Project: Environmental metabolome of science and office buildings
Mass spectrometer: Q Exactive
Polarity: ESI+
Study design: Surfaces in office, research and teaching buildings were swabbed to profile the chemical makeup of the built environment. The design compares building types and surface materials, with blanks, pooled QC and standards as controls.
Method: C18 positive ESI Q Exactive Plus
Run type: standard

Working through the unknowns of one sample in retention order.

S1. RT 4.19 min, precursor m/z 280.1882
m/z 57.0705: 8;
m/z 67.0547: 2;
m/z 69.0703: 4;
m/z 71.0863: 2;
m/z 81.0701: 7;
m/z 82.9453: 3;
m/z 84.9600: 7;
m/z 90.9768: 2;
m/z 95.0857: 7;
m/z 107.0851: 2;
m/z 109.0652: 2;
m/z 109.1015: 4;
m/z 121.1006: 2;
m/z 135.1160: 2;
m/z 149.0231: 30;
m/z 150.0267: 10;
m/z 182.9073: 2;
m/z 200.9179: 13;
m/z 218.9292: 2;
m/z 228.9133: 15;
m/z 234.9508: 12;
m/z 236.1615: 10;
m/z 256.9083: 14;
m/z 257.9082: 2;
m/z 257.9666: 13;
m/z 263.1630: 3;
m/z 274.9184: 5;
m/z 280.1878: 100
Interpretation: The ion is C14H27NNaO3+. This ion alone may not settle the call.

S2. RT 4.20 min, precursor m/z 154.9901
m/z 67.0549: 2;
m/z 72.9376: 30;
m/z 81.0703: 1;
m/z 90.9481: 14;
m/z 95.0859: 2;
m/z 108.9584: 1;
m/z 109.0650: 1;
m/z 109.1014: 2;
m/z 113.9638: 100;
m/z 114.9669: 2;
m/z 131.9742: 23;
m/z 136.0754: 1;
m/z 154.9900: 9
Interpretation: Likely inorganic or metal-containing ion. Estimated probability 0.80.

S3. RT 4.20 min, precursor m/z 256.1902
m/z 57.0706: 20 (C4H9+ (C10H17NO3 lost));
m/z 67.0548: 22 (C5H7+ (C9H19NO3 lost));
m/z 69.0704: 21 (C5H9+ (C9H17NO3 lost));
m/z 71.0861: 14 (C5H11+ (C9H15NO3 lost));
m/z 79.0547: 14 (C6H7+ (C8H19NO3 lost));
m/z 81.0703: 33 (C6H9+ (C8H17NO3 lost));
m/z 83.0860: 20 (C6H11+ (C8H15NO3 lost));
m/z 84.9601: 41;
m/z 93.0702: 22 (C7H9+ (C7H17NO3 lost));
m/z 95.0858: 41 (C7H11+ (C7H15NO3 lost));
m/z 107.0857: 15 (C8H11+ (C6H15NO3 lost));
m/z 109.1014: 22 (C8H13+ (C6H13NO3 lost));
m/z 119.0855: 19 (C9H11+ (C5H15NO3 lost));
m/z 121.1010: 15 (C9H13+ (C5H13NO3 lost));
m/z 133.1011: 14 (C10H13+ (C4H13NO3 lost));
m/z 140.0681: 28;
m/z 158.9275: 29;
m/z 175.1482: 22 (C13H19+ (CH7NO3 lost));
m/z 176.9379: 19;
m/z 182.0957: 14;
m/z 186.9223: 19;
m/z 204.9328: 31;
m/z 214.9171: 23;
m/z 221.1533: 22 (C14H21O2+ (H2O + NH3 lost));
m/z 228.1021: 14;
m/z 232.9278: 100;
m/z 239.1656: 17;
m/z 250.9381: 31
Interpretation: The ion is C14H26NO3+. Estimated probability 1.00.

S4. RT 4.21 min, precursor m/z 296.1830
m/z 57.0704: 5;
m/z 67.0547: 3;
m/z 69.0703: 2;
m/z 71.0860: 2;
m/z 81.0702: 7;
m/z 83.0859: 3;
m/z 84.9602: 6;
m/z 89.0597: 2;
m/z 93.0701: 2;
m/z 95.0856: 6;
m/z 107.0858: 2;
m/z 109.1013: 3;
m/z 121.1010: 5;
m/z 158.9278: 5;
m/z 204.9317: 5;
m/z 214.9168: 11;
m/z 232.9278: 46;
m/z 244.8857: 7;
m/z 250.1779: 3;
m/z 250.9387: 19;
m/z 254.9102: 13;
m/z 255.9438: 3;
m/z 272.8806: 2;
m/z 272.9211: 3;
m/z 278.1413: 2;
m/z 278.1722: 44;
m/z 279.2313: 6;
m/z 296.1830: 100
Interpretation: Ion formula probably C14H27NNaO4+. This ion alone may not settle the call.

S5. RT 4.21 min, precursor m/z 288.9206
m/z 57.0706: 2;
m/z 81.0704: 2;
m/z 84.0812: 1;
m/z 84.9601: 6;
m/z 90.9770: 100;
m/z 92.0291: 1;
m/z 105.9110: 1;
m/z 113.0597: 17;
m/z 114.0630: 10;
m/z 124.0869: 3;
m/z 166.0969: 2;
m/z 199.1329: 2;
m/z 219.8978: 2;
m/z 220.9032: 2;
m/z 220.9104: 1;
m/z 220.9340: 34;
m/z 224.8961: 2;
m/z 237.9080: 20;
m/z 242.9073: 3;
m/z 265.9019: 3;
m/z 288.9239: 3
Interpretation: Likely inorganic or metal-containing ion. Estimated probability 0.80.

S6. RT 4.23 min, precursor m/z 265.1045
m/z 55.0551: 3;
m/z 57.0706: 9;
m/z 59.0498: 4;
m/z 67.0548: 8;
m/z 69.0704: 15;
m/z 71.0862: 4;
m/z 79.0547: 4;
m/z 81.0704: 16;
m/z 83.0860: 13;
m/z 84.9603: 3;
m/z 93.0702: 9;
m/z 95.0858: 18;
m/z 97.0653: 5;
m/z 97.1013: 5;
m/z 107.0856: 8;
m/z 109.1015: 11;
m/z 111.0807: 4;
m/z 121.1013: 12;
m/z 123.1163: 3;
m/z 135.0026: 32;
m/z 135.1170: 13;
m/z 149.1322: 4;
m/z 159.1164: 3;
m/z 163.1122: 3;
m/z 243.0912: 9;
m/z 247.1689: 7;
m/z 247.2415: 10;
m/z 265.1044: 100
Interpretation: Small ions: 163.1122 C11H15O+, 135.1170 C10H15+, 121.1013 C9H13+, 111.0807 C7H11O+, 109.1015 C8H13+, 107.0856 C8H11+, 97.1013 C7H13+, 97.0653 C6H9O+, 95.0858 C7H11+, 93.0702 C7H9+, 83.0860 C6H11+, 81.0704 C6H9+, 79.0547 C6H7+, 71.0862 C5H11+, 69.0704 C5H9+, 67.0548 C5H7+, 59.0498 C3H7O+, 57.0706 C4H9+. Formula: undetermined. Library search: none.

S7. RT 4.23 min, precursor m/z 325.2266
m/z 57.0707: 4 (C4H9+);
m/z 59.0496: 3;
m/z 69.0702: 3;
m/z 81.0703: 5 (C6H9+);
m/z 83.0863: 2;
m/z 84.0812: 12 (C5H10N+);
m/z 86.0968: 100 (C5H12N+);
m/z 91.0546: 59 (C7H7+ benzyl/tropylium);
m/z 95.0858: 4;
m/z 105.8745: 3;
m/z 107.0857: 2;
m/z 135.1181: 3;
m/z 151.0760: 4;
m/z 172.1860: 3;
m/z 233.1639: 35;
m/z 234.1684: 3;
m/z 260.9331: 4;
m/z 284.8941: 6;
m/z 289.1801: 3;
m/z 302.9047: 6;
m/z 307.1878: 3;
m/z 325.2298: 42 (C21H29N2O+ precursor)
Interpretation: Likely Denatonium, CC[N+](CC)(CC(=O)Nc1c(C)cccc1C)Cc1ccccc1 (C21H29N2O, [M]+). Likely class: Carboxylic acids and derivatives. Estimated probability 0.89.
Ranked candidates for C21H29N2O [M]+: 89% Denatonium, CC[N+](CC)(CC(=O)Nc1c(C)cccc1C)Cc1ccccc1; 11% none of these

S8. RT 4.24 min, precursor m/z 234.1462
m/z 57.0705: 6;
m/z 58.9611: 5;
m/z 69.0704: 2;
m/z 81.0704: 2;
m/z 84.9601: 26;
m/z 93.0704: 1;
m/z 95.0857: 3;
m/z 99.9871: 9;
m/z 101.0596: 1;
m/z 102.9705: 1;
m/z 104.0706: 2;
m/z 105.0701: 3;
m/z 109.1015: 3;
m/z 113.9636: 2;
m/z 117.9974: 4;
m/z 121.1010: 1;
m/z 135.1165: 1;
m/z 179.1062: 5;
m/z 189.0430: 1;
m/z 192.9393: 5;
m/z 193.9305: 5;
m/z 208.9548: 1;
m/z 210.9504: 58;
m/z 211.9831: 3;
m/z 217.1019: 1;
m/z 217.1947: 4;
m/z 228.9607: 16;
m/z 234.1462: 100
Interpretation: The ion is C12H21NNaO2+. This ion alone may not settle the call. Some main peaks are unassigned, so the spectrum may be mixed.

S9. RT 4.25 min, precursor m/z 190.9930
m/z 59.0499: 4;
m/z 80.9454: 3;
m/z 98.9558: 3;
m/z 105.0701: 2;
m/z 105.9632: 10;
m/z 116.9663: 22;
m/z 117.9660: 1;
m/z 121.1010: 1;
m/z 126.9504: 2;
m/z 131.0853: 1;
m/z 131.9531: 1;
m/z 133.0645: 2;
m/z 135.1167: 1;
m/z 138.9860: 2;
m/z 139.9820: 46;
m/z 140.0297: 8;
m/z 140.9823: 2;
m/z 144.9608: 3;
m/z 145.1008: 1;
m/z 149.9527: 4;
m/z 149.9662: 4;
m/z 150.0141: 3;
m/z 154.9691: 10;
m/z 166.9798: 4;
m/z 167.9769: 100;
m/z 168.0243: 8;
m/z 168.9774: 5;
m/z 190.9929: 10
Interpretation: Likely inorganic or metal-containing ion. Estimated probability 0.80.

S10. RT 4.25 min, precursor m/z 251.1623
m/z 57.0705: 17 (C4H9+ (C9H15NaO3 lost));
m/z 59.0498: 77 (C3H7O+ (C10H17NaO2 lost));
m/z 71.0991: 7;
m/z 79.0548: 15 (C6H7+ (C7H17NaO3 lost));
m/z 81.0704: 25 (C6H9+ (C7H15NaO3 lost));
m/z 93.0702: 9 (C7H9+ (C6H15NaO3 lost));
m/z 95.0495: 24 (C6H7O+ (C7H17NaO2 lost));
m/z 95.0859: 24 (C7H11+ (C6H13NaO3 lost));
m/z 107.0856: 9 (C8H11+ (C5H13NaO3 lost));
m/z 109.0652: 7 (C7H9O+ (C6H15NaO2 lost));
m/z 109.1014: 9 (C8H13+ (C5H11NaO3 lost));
m/z 117.0908: 13 (C6H13O2+ (C7H11NaO lost));
m/z 119.0856: 8 (C9H11+ (C4H13NaO3 lost));
m/z 121.1014: 10 (C9H13+ (C4H11NaO3 lost));
m/z 123.1171: 7 (C9H15+ (C4H9NaO3 lost));
m/z 137.0958: 7 (C9H13O+ (C4H11NaO2 lost));
m/z 149.0231: 32;
m/z 182.9084: 9;
m/z 199.9238: 7;
m/z 200.9183: 47;
m/z 218.9299: 9;
m/z 227.9188: 7;
m/z 228.9129: 64;
m/z 229.0751: 20;
m/z 233.1534: 16;
m/z 246.9240: 7;
m/z 247.0860: 6;
m/z 251.1623: 100 (C13H24NaO3+ precursor)
Interpretation: Ion formula probably C13H24NaO3+. This scan alone may not settle the call. Estimated probability 0.58.

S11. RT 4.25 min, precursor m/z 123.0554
m/z 53.0392: 1 (C4H5+ (C2H2N2O lost));
m/z 67.0548: 1 (C5H7+ (CN2O lost));
m/z 68.0500: 1;
m/z 79.0547: 1;
m/z 80.0499: 16 (C5H6N+ (HNCO lost));
m/z 81.0533: 1;
m/z 81.0703: 2;
m/z 83.0608: 2;
m/z 94.0653: 1;
m/z 95.0495: 13;
m/z 95.0860: 1;
m/z 96.0447: 11 (C5H6NO+ (HCN lost));
m/z 100.0246: 2;
m/z 105.0701: 2;
m/z 106.0290: 1 (C6H4NO+ (NH3 lost));
m/z 106.0735: 1;
m/z 107.0604: 1;
m/z 112.0395: 2;
m/z 123.0553: 100 (C6H7N2O+ precursor)
Interpretation: Likely Nicotinamide, NC(=O)c1cccnc1 (C6H6N2O, [M+H]+). Estimated probability 0.84.
Ranked candidates for C6H6N2O [M+H]+: 84% Nicotinamide, NC(=O)c1cccnc1; 16% none of these

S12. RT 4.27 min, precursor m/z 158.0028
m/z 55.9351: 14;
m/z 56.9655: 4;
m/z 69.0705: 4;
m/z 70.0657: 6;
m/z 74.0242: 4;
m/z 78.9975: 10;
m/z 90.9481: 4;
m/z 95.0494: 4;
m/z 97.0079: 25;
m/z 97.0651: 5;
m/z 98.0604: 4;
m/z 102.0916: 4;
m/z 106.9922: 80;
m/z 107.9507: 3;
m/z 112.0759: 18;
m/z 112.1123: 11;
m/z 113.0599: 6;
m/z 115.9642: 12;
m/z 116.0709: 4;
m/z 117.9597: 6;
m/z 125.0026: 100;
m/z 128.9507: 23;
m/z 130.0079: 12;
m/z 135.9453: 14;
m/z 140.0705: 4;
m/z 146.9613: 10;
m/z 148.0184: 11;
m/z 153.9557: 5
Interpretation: Losses from the precursor: CO to 130.0079. Formula: undetermined. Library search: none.

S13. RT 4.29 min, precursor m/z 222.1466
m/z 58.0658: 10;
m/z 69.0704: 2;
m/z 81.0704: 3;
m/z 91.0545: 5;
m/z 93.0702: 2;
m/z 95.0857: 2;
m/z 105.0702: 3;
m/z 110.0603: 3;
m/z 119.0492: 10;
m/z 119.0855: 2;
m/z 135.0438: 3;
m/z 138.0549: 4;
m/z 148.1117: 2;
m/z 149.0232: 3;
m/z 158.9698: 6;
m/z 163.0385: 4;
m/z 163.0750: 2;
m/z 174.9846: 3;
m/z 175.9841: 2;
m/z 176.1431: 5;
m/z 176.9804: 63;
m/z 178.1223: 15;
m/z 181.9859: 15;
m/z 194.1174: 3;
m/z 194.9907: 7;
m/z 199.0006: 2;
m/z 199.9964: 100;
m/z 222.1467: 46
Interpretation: Ion formula probably C11H21NNaO2+. Some main peaks are unassigned, so the spectrum may be mixed.

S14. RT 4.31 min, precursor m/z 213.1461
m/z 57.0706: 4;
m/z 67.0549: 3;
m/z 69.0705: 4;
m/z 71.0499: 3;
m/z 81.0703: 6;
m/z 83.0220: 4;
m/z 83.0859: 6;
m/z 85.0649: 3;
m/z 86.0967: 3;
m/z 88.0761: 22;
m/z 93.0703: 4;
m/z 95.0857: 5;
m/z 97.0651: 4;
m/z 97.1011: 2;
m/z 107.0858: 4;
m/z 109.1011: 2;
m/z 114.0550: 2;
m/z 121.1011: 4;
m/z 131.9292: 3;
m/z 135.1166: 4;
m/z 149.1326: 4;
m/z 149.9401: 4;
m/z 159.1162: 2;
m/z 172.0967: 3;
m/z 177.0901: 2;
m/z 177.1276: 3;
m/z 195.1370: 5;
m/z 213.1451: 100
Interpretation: Losses from the precursor: H2O to 195.1370. Small ions: 57.0706 C4H9+. Formula: undetermined. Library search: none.

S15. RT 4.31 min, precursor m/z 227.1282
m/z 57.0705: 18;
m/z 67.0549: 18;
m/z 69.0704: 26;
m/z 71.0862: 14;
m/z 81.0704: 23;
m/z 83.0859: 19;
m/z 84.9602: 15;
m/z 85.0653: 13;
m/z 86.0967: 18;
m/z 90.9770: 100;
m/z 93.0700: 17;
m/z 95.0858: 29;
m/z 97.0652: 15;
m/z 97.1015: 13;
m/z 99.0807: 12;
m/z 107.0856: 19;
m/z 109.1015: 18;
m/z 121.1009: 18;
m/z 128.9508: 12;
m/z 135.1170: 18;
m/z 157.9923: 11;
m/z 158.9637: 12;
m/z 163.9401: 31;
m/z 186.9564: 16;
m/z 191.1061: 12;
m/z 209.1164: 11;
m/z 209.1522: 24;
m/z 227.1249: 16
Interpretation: Losses from the precursor: C5H8O4 to 95.0858, C6H10O4 to 81.0704. Small ions: 135.1170 C10H15+, 121.1009 C9H13+, 109.1015 C8H13+, 107.0856 C8H11+, 99.0807 C6H11O+, 97.1015 C7H13+, 97.0652 C6H9O+, 95.0858 C7H11+, 93.0700 C7H9+, 86.0967 C5H12N+, 85.0653 C5H9O+, 83.0859 C6H11+, 81.0704 C6H9+, 71.0862 C5H11+, 69.0704 C5H9+, 67.0549 C5H7+, 57.0705 C4H9+. Often a marker: 86.0967 (leucine or isoleucine immonium); isomers are possible. Formula: undetermined. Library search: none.

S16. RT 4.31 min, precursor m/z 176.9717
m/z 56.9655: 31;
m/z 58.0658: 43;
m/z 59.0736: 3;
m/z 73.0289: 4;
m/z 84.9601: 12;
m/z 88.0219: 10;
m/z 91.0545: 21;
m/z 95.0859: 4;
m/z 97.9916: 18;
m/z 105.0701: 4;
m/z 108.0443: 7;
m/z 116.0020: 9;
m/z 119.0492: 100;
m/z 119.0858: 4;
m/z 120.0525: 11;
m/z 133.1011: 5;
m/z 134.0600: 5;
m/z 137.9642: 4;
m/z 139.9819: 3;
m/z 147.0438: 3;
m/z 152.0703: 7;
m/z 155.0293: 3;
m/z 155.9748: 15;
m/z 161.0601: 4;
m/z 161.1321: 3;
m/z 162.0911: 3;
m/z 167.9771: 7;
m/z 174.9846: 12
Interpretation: Formula: undetermined. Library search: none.

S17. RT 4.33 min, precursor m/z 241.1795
m/z 55.0548: 16 (C4H7+ (C10H18O3 lost));
m/z 57.0704: 13 (C4H9+ (C10H16O3 lost));
m/z 67.0548: 21 (C5H7+ (C9H18O3 lost));
m/z 69.0704: 29 (C5H9+ (C9H16O3 lost));
m/z 71.0857: 14 (C5H11+ (C9H14O3 lost));
m/z 81.0703: 42 (C6H9+ (C8H16O3 lost));
m/z 83.0860: 23 (C6H11+ (C8H14O3 lost));
m/z 93.0702: 27 (C7H9+ (C7H16O3 lost));
m/z 95.0859: 51 (C7H11+ (C7H14O3 lost));
m/z 97.0650: 17 (C6H9O+ (C8H16O2 lost));
m/z 97.1016: 17 (C7H13+ (C7H12O3 lost));
m/z 107.0857: 29 (C8H11+ (C6H14O3 lost));
m/z 109.1015: 27 (C8H13+ (C6H12O3 lost));
m/z 111.0807: 16 (C7H11O+ (C7H14O2 lost));
m/z 121.1012: 25 (C9H13+ (C5H12O3 lost));
m/z 123.1169: 14 (C9H15+ (C5H10O3 lost));
m/z 125.0960: 16 (C8H13O+ (C6H12O2 lost));
m/z 135.1168: 16 (C10H15+ (C4H10O3 lost));
m/z 139.1115: 15 (C9H15O+ (C5H10O2 lost));
m/z 147.1166: 16 (C11H15+ (C3H10O3 lost));
m/z 187.1476: 16 (C14H19+ (3 H2O lost));
m/z 194.9431: 55;
m/z 199.9964: 100;
m/z 205.1587: 14 (C14H21O+ (2 H2O lost));
m/z 217.9594: 60;
m/z 218.0069: 89;
m/z 223.1689: 62 (C14H23O2+ (H2O lost));
m/z 241.1756: 26
Interpretation: Ion formula probably C14H25O3+. This scan alone may not settle the call. Estimated probability 0.90.
Ranked candidates for C14H24O3 [M+H]+: 6% oxacyclopentadecane-2,11-dione, O=C1CCCCCCCCC(=O)OCCCC1; 3% oxacyclopentadecane-2,6-dione, O=C1CCCCCCCCCOC(=O)CCC1; 3% oxacyclopentadecane-2,12-dione, O=C1CCCCCCCCCC(=O)OCCC1; 88% none of these

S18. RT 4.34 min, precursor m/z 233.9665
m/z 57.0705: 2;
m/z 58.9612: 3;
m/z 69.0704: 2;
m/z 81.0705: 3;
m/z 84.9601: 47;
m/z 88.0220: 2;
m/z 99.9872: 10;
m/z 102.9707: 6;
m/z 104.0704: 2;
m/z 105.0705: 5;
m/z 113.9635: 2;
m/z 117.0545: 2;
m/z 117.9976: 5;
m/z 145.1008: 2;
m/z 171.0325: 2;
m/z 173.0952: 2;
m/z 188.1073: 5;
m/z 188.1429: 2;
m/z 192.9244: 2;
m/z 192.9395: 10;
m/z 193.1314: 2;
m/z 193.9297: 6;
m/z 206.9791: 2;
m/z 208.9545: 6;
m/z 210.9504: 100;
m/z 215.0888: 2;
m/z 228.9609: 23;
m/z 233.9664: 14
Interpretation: Likely inorganic or metal-containing ion. Estimated probability 0.80.

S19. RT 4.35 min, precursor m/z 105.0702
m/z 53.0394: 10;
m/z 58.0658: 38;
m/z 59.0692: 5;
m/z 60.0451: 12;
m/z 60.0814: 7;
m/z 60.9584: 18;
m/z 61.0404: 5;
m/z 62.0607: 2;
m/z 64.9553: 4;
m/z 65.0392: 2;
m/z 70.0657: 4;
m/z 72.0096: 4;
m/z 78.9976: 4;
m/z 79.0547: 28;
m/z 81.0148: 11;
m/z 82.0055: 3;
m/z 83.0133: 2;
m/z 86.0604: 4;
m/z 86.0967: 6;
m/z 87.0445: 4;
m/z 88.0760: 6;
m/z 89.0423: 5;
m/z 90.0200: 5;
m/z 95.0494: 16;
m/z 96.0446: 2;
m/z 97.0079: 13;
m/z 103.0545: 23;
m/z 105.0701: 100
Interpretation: Small ions: 103.0545 C8H7+, 79.0547 C6H7+, 65.0392 C5H5+. Formula: undetermined. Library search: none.
